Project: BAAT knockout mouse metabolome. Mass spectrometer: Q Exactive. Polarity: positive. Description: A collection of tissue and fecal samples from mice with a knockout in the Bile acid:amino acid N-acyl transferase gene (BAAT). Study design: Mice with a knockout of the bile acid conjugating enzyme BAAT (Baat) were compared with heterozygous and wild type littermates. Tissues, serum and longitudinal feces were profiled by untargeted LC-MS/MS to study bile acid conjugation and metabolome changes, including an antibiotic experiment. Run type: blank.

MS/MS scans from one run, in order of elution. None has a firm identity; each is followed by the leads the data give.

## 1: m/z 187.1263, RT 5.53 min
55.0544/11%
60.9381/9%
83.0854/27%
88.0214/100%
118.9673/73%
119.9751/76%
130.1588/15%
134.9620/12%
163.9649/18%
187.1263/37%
Ion formula probably C9H19N2S+. The call may need more than this one scan.

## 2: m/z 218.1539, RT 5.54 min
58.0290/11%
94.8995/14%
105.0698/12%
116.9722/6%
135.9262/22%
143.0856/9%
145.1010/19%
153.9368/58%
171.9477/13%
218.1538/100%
Ion formula probably C14H20NO+.

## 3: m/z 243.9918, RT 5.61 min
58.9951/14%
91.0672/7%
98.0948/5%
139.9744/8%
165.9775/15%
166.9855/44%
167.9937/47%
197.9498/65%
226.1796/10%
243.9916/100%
[M+H]+ of C9H9NOS3; best candidate, uncertain: 2-(1,3-benzothiazol-2-yldisulfanyl)ethanol, OCCSSc1nc2ccccc2s1. Likely class: Benzothiazoles.
Structure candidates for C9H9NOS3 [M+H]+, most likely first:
- 2-(1,3-benzothiazol-2-yldisulfanyl)ethanol, OCCSSc1nc2ccccc2s1 0.68
- not listed 0.32
Annotated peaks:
- 243.9916 C9H10NOS3+ (precursor)
- 197.9498 C7H4NS3+ loss of C2H6O
- 167.9937 C7H6NS2+ loss of C2H4OS
- 166.9855 C7H5NS2+•
- 165.9775 C7H4NS2+ loss of C2H6OS
- 139.9744 C6H4S2+•
- 58.9951 C2H3S+
